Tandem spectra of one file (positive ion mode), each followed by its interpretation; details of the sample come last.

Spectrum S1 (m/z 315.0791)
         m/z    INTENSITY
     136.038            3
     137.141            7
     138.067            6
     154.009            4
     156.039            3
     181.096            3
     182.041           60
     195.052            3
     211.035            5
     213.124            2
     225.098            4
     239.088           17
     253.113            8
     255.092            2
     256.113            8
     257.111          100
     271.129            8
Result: Ion formula probably C10H16N2NaO8+. Much of the strong signal is not assigned to this ion. tR 3.9 min.

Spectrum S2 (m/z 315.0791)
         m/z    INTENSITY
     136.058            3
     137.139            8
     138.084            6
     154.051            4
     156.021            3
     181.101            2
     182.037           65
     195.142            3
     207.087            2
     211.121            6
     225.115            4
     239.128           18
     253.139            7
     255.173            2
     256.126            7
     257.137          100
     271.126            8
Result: Ion formula probably C10H16N2NaO8+. A better scan would help confirm this. Much of the strong signal is not assigned to this ion. tR 3.9 min.

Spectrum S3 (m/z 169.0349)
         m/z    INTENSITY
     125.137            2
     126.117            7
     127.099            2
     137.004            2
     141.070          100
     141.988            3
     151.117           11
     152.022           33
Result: Ion formula probably C5H5N4O3+. A better scan would help confirm this. Much of the strong signal is not assigned to this ion. tR 3.9 min.

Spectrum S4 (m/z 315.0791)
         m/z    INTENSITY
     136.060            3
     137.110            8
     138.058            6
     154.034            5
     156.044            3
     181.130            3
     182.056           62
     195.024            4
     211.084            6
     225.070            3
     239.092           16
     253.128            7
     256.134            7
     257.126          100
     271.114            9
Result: Ion formula C10H16N2NaO8+; adduct and structure open. A better scan would help confirm this. Much of the strong signal is not assigned to this ion. tR 3.9 min.

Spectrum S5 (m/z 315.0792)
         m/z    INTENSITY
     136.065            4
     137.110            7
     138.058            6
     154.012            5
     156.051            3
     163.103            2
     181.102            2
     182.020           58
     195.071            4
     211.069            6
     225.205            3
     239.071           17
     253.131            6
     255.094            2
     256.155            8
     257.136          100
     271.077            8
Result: Ion formula C10H16N2NaO8+; adduct and structure open. A better scan would help confirm this. Much of the strong signal is not assigned to this ion. tR 3.9 min.

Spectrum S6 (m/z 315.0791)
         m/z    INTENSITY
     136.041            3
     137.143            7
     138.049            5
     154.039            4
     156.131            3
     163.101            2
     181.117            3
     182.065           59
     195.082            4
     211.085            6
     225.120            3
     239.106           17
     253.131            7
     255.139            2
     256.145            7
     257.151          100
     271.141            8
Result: Ion formula C10H16N2NaO8+; adduct and structure open. A better scan would help confirm this. Much of the strong signal is not assigned to this ion. tR 4.0 min.

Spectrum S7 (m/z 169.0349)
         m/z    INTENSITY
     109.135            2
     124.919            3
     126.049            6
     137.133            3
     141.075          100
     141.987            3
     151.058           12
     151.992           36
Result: Ion formula C5H5N4O3+; adduct and structure open. A better scan would help confirm this. Much of the strong signal is not assigned to this ion. tR 4.0 min.

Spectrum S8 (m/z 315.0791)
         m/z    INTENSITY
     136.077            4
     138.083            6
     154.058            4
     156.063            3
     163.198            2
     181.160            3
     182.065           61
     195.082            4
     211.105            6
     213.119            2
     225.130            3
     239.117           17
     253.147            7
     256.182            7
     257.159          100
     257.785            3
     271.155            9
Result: Ion formula C10H16N2NaO8+; adduct and structure open. A better scan would help confirm this. Much of the strong signal is not assigned to this ion. tR 4.0 min.

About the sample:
Source: Homo sapiens
Acquired on: LTQ Orbitrap Velos (Thermo Scientific)
Material: maternal plasma
Title: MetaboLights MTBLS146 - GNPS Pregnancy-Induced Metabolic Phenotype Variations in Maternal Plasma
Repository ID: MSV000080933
